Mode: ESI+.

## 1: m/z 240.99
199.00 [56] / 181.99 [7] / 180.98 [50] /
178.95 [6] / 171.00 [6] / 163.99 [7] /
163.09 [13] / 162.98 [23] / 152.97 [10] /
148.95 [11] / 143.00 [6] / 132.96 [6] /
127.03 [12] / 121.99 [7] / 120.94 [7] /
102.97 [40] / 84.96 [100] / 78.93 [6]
Reads as inorganic or metal-containing ion. This scan alone may not settle the call. tR 3.5 min.

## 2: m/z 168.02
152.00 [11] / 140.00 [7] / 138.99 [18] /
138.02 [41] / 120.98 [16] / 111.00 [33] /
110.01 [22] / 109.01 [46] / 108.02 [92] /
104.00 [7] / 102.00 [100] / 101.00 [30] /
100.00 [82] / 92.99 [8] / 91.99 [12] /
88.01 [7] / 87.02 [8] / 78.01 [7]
Probably not a sample metabolite as such: magnesium adduct ion, MgC5H8N2OS+. tR 3.6 min.

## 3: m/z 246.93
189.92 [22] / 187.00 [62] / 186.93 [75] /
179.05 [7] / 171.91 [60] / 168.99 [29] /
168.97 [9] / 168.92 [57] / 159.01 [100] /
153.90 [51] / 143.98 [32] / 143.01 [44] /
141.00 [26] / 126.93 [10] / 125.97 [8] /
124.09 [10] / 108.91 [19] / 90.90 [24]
Reads as inorganic or metal-containing ion. This scan alone may not settle the call. tR 3.7 min.

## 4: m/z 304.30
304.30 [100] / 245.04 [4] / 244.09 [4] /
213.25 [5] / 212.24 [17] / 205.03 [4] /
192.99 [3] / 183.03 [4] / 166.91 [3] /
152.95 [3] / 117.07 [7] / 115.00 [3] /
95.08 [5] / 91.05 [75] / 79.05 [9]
[M]+ of C21H38N; a weak lead is Benzododecinium, CCCCCCCCCCCC[N+](C)(C)Cc1ccccc1 or something close to it. tR 3.7 min.
Candidates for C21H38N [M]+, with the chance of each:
- Benzododecinium, CCCCCCCCCCCC[N+](C)(C)Cc1ccccc1 (0.54)
- none of these (0.46)

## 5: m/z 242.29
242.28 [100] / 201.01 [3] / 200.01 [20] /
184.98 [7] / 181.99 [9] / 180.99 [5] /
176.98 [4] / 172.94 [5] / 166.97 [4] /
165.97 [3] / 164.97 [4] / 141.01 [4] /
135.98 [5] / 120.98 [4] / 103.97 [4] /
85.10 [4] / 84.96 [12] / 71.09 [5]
Tentative composition C16H36N+. This scan alone may not settle the call. tR 3.8 min.

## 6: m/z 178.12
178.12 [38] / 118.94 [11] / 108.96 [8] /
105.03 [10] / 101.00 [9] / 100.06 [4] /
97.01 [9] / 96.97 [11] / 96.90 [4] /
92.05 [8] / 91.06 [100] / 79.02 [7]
Composition C11H16NO+; not identified further. This scan alone may not settle the call. tR 4.2 min.
Candidates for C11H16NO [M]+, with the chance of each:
- (2-formylphenyl)methyl-trimethylazanium, C[N+](C)(C)Cc1ccccc1C=O (0.31)
- (4-formylphenyl)methyl-trimethylazanium, C[N+](C)(C)Cc1ccc(C=O)cc1 (0.20)
- trimethyl-(2-oxo-1-phenylethyl)azanium, C[N+](C)(C)C(C=O)c1ccccc1 (0.04)
- trimethyl(phenacyl)azanium, C[N+](C)(C)CC(=O)c1ccccc1 (0.04)
- none of these (0.41)

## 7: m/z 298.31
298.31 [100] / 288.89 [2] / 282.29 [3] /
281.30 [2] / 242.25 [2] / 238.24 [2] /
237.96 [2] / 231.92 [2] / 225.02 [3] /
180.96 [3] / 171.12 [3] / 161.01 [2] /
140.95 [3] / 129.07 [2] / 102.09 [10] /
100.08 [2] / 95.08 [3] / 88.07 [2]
Tentative composition C19H40NO+. This scan alone may not settle the call. tR 5.0 min.

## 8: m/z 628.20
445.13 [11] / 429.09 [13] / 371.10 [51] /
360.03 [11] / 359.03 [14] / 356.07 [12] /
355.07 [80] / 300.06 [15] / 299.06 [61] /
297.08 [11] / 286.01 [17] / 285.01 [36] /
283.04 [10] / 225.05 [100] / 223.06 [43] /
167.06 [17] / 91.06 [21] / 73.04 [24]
Reads as siloxane background ion. tR 5.1 min.

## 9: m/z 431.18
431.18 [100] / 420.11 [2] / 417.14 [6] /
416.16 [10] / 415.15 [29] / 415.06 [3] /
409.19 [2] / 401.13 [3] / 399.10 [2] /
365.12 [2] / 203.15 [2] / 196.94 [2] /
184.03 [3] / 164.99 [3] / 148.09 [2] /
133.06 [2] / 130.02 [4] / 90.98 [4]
Ion C26H27N2O2S+, likely [M+H]+ of C26H26N2O2S; structure open. This scan alone may not settle the call. tR 5.3 min.
Candidates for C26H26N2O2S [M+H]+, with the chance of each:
- CC(C)(C)c1ccc2oc(-c3ccc(-c4nc5cc(C(C)(C)C)ccc5o4)s3)nc2c1 (0.42)
- CC1(C)CCN2CCC(C)(C)c3c2c1cc1cc(-c2nc4ccccc4s2)c(=O)oc31 (0.04)
- none of these (0.54)

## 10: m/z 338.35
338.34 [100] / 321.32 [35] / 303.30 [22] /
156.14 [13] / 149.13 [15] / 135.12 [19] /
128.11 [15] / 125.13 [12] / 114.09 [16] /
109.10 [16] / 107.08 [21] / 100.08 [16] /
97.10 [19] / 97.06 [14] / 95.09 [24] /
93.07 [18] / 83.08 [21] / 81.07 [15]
Ion C22H44NO+, likely [M+H]+ of C22H43NO; structure open. tR 5.3 min.

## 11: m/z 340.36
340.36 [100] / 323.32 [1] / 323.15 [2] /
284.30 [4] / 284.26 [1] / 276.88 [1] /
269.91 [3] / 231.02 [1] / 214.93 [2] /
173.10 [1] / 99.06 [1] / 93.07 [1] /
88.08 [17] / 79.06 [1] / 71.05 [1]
Tentative composition C22H46NO+. This scan alone may not settle the call. tR 5.5 min.

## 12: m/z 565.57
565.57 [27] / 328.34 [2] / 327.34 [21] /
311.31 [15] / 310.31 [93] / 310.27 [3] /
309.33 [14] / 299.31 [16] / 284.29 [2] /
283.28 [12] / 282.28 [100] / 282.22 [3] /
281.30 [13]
Likely N-[2-(hexadecanoylamino)ethyl]octadecanamide, CCCCCCCCCCCCCCCCCC(=O)NCCNC(=O)CCCCCCCCCCCCCCC or a close isomer (C36H72N2O2, [M+H]+). Likely class: Fatty Acyls. tR 5.6 min.
Candidates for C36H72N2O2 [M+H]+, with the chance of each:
- N-[2-(hexadecanoylamino)ethyl]octadecanamide, CCCCCCCCCCCCCCCCCC(=O)NCCNC(=O)CCCCCCCCCCCCCCC (0.73)
- none of these (0.27)

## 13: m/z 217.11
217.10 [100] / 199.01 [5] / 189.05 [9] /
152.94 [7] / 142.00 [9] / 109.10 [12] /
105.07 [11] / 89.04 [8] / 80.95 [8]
Reads as inorganic or metal-containing ion. This scan alone may not settle the call. tR 5.8 min.

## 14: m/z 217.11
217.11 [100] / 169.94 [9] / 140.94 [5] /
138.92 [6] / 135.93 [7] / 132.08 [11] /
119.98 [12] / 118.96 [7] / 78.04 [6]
Reads as inorganic or metal-containing ion. This scan alone may not settle the call. tR 6.2 min.

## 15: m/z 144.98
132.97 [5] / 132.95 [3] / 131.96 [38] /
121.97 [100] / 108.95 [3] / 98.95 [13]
Probably not a sample metabolite as such: chromium adduct ion, CrC2H7NO3+. tR 6.6 min.

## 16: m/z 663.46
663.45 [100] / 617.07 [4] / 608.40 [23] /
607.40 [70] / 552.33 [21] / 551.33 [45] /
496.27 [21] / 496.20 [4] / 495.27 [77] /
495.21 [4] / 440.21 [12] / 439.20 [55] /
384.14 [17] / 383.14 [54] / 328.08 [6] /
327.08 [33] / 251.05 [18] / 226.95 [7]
Likely Tris(2,4-di-tert-butylphenyl)phosphate, CC(C)(C)c1ccc(OP(=O)(Oc2ccc(C(C)(C)C)cc2C(C)(C)C)Oc2ccc(C(C)(C)C)cc2C(C)(C)C)c(C(C)(C)C)c1 (C42H63O4P, [M+H]+). tR 6.9 min.
Candidates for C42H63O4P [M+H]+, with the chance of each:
- Tris(2,4-di-tert-butylphenyl)phosphate, CC(C)(C)c1ccc(OP(=O)(Oc2ccc(C(C)(C)C)cc2C(C)(C)C)Oc2ccc(C(C)(C)C)cc2C(C)(C)C)c(C(C)(C)C)c1 (0.72)
- none of these (0.28)

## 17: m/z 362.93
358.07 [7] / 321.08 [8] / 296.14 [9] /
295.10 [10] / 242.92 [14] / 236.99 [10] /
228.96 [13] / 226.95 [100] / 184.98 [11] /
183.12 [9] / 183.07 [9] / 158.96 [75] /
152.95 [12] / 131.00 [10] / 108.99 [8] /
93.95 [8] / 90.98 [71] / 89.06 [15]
Reads as inorganic or metal-containing ion. tR 7.0 min.

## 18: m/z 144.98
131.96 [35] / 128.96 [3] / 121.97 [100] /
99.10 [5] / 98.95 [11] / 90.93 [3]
Tentative composition C5H2N2NaS+. tR 7.1 min.

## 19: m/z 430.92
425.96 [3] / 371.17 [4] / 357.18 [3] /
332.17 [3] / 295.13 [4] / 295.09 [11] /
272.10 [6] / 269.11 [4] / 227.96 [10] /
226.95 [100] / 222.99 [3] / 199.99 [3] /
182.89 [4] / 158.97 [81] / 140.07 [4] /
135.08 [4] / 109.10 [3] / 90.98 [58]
Reads as inorganic or metal-containing ion. tR 7.1 min.

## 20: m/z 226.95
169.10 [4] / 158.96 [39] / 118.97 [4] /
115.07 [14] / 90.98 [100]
Reads as inorganic or metal-containing ion. tR 7.3 min.

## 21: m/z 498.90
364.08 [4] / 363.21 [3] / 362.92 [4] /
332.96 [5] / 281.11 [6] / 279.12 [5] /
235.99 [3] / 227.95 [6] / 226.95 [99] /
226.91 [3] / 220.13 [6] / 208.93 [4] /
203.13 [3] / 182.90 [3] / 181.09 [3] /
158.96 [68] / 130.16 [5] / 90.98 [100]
Probably not a sample metabolite as such: salt cluster ion, C7H3O10F6Na6+. tR 7.6 min.

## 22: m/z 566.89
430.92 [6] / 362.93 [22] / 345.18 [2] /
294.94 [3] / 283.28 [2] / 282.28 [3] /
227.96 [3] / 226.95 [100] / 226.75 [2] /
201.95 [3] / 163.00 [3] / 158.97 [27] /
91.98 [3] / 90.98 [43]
Reads as inorganic or metal-containing ion. tR 7.7 min.

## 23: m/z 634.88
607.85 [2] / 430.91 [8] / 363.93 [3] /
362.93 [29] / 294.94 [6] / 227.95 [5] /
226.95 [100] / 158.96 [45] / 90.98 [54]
Reads as inorganic or metal-containing ion. tR 7.7 min.

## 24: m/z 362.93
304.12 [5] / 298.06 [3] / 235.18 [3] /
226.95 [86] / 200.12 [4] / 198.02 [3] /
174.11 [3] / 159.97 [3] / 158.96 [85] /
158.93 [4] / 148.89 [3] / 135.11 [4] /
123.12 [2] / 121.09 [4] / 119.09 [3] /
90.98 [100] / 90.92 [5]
Probably not a sample metabolite as such: salt cluster ion, C2H9O10SNa6+. tR 7.8 min.

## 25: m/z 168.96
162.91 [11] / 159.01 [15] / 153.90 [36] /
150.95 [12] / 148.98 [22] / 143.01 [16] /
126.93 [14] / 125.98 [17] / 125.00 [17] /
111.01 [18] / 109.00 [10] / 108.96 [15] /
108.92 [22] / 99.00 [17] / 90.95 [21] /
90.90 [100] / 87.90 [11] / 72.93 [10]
Reads as inorganic or metal-containing ion. This scan alone may not settle the call. tR 7.9 min.

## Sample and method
MS platform: Maxis II HD Bruker q-TOF
Sample metadata: run type: standard
Project: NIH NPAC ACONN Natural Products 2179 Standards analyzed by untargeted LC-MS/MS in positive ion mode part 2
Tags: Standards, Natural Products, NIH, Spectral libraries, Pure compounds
